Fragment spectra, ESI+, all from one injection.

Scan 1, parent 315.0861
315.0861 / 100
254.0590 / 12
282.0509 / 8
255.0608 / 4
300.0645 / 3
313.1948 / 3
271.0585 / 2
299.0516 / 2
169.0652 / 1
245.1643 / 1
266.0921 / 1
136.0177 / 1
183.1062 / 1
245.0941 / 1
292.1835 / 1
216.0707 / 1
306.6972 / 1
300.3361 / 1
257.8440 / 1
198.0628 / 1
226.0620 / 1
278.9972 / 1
Likely formula C17H14O6 ([M+H]+, ion C17H15O6+). Retention time: 4.7 min.

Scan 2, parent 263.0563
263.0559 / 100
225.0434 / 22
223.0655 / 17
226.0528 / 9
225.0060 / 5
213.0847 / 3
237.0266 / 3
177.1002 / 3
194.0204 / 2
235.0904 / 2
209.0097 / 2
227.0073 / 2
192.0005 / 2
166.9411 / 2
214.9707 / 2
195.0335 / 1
Likely siloxane background ion. This scan alone may not settle the call. Retention time: 4.8 min.

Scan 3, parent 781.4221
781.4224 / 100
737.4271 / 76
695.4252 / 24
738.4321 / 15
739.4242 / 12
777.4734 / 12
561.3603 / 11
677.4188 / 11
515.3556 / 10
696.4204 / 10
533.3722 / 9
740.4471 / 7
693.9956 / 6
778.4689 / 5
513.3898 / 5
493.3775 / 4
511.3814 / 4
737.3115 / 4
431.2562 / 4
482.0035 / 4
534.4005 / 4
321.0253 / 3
Neutral losses: CO2 to 737.4271, C3H2O3 to 695.4252. Retention time: 4.8 min.

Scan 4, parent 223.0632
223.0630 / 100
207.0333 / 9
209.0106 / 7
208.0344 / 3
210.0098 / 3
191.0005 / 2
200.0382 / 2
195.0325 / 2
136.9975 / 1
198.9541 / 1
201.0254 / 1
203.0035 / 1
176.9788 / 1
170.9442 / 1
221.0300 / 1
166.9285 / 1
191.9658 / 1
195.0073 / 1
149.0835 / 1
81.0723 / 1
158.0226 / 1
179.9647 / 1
Likely siloxane background ion. This scan alone may not settle the call. Retention time: 4.8 min.

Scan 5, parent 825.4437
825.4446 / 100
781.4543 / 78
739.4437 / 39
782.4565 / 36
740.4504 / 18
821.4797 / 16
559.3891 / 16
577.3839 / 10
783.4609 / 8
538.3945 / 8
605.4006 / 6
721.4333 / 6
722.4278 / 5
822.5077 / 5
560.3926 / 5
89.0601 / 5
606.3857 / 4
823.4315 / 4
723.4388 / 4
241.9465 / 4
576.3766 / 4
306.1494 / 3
Neutral losses: CO2 to 781.4543, C3H2O3 to 739.4437. Retention time: 4.8 min.

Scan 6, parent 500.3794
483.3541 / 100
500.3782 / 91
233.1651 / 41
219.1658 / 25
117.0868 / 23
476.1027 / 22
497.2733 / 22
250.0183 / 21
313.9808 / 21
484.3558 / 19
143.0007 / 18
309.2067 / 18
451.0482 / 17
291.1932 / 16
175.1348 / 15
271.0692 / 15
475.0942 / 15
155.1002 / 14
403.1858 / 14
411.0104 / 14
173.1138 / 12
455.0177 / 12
Composition C24H54NO9+; not identified further. This scan alone may not settle the call. Some main peaks are unassigned, so the spectrum may be mixed. Retention time: 4.8 min.

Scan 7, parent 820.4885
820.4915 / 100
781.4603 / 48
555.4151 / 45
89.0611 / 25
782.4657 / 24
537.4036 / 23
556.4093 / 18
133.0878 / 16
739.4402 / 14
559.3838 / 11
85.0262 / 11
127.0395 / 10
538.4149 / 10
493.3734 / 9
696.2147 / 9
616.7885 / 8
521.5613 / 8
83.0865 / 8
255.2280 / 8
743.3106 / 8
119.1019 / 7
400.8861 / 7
Not annotated. Retention time: 4.8 min.

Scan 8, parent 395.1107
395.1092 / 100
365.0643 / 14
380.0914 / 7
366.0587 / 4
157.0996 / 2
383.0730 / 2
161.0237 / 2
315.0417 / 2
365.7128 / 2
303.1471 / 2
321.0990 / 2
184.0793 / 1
Composition C20H20NaO7+; not identified further. This scan alone may not settle the call. Retention time: 4.9 min.

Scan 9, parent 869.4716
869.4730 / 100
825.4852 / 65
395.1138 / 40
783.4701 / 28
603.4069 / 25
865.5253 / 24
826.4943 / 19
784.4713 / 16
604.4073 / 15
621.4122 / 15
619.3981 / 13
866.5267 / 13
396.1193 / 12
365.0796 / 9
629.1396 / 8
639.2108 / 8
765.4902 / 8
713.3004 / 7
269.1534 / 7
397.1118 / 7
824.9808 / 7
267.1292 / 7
Neutral losses: CO2 to 825.4852, C3H2O3 to 783.4701. Retention time: 4.9 min.

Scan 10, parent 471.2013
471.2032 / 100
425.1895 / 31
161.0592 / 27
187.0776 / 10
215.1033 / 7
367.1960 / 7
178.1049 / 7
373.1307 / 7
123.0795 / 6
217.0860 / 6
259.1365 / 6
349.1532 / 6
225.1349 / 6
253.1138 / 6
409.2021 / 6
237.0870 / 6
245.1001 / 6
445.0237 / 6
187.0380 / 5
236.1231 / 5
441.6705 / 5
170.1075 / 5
Ion formula probably C26H31O8+. This scan alone may not settle the call. Retention time: 4.9 min.

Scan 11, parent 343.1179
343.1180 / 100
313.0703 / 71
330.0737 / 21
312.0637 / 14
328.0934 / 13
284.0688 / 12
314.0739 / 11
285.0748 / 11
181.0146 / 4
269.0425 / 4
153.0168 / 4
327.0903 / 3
Likely 6-Demethoxytangeretin, COc1ccc(-c2cc(=O)c3c(OC)cc(OC)c(OC)c3o2)cc1 or a close isomer (C19H18O6, [M+H]+). Likely class: Flavonoids. Retention time: 4.9 min.
Structure candidates for C19H18O6 [M+H]+, most likely first: 6-Demethoxytangeretin, COc1ccc(-c2cc(=O)c3c(OC)cc(OC)c(OC)c3o2)cc1, p=23%; Scutellarein tetramethyl ether, COc1ccc(-c2cc(=O)c3c(OC)c(OC)c(OC)cc3o2)cc1, p=11%; COc1ccc(-c2coc3c(OC)c(OC)cc(OC)c3c2=O)cc1, p=4%; something else, p=62%
Assigned peaks: 343.1180: precursor; 313.0703: C17H13O6+ (loss of C2H6); 285.0748: C16H13O5+ (loss of C3H6O); 269.0425: C15H9O5+ (loss of C4H10O); 153.0168: C7H5O4+

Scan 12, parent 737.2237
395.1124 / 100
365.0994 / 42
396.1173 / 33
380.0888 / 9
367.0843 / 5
Ion formula probably C32H42NaO18+. This scan alone may not settle the call. Retention time: 4.9 min.

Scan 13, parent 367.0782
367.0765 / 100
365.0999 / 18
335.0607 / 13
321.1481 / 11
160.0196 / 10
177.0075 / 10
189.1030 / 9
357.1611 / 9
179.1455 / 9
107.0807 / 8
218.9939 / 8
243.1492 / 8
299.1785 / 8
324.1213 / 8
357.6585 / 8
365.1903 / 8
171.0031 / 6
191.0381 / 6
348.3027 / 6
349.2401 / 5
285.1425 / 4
Ion formula probably C18H16NaO7+. This scan alone may not settle the call. Retention time: 4.9 min.

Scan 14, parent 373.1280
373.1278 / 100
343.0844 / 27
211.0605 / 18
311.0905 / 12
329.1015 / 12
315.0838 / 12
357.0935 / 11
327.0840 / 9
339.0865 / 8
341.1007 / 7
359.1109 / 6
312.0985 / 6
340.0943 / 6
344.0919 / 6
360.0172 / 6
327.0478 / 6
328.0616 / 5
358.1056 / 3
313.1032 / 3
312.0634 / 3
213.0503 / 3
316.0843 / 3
Likely formula C20H20O7 ([M+H]+, ion C20H21O7+). Retention time: 4.9 min.
Structure candidates for C20H20O7 [M+H]+, most likely first: COc1ccc(C=C2Oc3cc(OC)c(OC)c(OC)c3C2=O)cc1OC, p=9%; Sinensetin, COc1ccc(-c2cc(=O)c3c(OC)c(OC)c(OC)cc3o2)cc1OC, p=9%; 4-(3,4-dimethoxyphenyl)-5,6,7-trimethoxychromen-2-one, COc1ccc(-c2cc(=O)oc3cc(OC)c(OC)c(OC)c23)cc1OC, p=7%; COc1ccc(C=C2Oc3c(cc(OC)c(OC)c3OC)C2=O)cc1OC (in silico), p=4%; COc1ccc(C=C2Oc3c(OC)c(OC)cc(OC)c3C2=O)cc1OC (in silico), p=3%; something else, p=68%
Assigned peaks: 373.1278: precursor; 359.1109: C19H19O7+ (loss of CH2); 357.0935: C19H17O7+ (loss of CH4); 341.1007: C19H17O6+ (loss of CH4O); 339.0865: C19H15O6+ (loss of CH6O); 329.1015: C18H17O6+ (loss of C2H4O); 327.0840: C18H15O6+ (loss of C2H6O); 315.0838: C17H15O6+ (loss of C3H6O); 313.1032: C18H17O5+ (loss of C2H4O2); 311.0905: C18H15O5+ (loss of C2H6O2); 211.0605: C10H11O5+

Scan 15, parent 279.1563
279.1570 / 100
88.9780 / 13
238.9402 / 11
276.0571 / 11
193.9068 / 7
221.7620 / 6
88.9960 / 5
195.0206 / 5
Ion formula probably C14H24NaO4+. This ion alone may not settle the call. Retention time: 5.0 min.

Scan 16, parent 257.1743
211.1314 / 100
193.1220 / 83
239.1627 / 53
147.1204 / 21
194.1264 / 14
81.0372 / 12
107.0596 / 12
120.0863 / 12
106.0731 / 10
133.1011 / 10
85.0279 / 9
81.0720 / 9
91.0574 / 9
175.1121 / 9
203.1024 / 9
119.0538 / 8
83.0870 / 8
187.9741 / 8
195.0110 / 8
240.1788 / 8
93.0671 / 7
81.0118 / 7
Ion formula probably C14H25O4+. Retention time: 5.0 min.
Assigned peaks: 239.1627: C14H23O3+ (loss of H2O); 211.1314: C12H19O3+ (loss of C2H6O); 193.1220: C12H17O2+ (loss of C2H8O2); 175.1121: C12H15O+ (loss of C2H10O3); 133.1011: C10H13+; 85.0279: C4H5O2+

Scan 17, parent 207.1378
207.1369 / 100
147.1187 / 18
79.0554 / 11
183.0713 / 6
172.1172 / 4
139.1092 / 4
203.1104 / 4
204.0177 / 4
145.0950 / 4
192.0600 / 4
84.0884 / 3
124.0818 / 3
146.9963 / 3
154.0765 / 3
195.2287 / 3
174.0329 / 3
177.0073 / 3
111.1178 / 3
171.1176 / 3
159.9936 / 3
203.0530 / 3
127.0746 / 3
Ion formula probably C13H19O2+. Retention time: 5.1 min.

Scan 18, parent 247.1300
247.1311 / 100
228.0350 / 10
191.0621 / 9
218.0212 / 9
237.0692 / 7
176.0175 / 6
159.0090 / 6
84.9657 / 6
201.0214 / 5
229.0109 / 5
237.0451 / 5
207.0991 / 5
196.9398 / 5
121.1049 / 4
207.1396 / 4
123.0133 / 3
Composition C13H20NaO3+; not identified further. This ion alone may not settle the call. Retention time: 5.1 min.

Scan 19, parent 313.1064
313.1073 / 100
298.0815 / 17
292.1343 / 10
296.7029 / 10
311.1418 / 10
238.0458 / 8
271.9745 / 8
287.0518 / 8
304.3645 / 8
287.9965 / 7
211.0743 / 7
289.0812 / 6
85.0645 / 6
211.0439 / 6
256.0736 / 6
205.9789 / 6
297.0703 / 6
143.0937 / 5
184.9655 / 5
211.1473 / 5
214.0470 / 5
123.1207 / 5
Ion formula probably C18H17O5+. Retention time: 5.2 min.

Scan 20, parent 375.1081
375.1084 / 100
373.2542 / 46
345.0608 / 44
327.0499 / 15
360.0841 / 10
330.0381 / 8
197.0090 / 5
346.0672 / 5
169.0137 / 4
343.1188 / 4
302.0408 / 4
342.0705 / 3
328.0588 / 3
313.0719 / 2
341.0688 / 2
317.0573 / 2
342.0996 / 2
Composition C19H19O8+; not identified further. Likely class: Flavonoids. Retention time: 5.3 min.
Assigned peaks: 375.1084: precursor; 345.0608: C17H13O8+ (loss of C2H6); 327.0499: C17H11O7+ (loss of C2H8O); 313.0719: C17H13O6+ (loss of C2H6O2); 197.0090: C8H5O6+; 169.0137: C7H5O5+

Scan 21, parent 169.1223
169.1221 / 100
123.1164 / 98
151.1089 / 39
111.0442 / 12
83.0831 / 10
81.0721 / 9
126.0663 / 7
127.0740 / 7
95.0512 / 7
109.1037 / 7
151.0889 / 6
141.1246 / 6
Likely formula C10H16O2 ([M+H]+, ion C10H17O2+). This scan alone may not settle the call. Retention time: 5.3 min.
Structure candidates for C10H16O2 [M+H]+, most likely first: Geranic acid, CC(C)=CCCC(C)=CC(=O)O, p=28%; Chrysanthemic acid, CC(C)=CC1C(C(=O)O)C1(C)C, p=9%; CC1COC(=O)C2C(C)CCC12, p=8%; 1,2,5,6-Tetrahydrocuminic acid, CC(C)C1=CCC(C(=O)O)CC1, p=4%; something else, p=51%
Assigned peaks: 169.1221: precursor; 127.0740: C7H11O2+ (loss of C3H6); 123.1164: C9H15+ (loss of CH2O2); 111.0442: C6H7O2+ (loss of C4H10)

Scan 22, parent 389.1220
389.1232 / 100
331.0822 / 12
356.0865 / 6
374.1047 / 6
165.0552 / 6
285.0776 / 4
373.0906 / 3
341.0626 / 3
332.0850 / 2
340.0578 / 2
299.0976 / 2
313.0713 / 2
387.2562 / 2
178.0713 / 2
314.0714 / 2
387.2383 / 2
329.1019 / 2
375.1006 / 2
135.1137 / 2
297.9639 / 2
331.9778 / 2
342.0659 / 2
[M+H]+ of C20H20O8; a weak lead is Artemetin, COc1ccc(-c2oc3cc(OC)c(OC)c(O)c3c(=O)c2OC)cc1OC or something close to it. Retention time: 5.4 min.

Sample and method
Sample origin: Citrus sinensis
Acquired on: maXis 4G
Run details: extract: ethanol (100%); material: leaf
Project: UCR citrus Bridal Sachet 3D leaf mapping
Tags: citrus, orange, HLB, greening, leaf
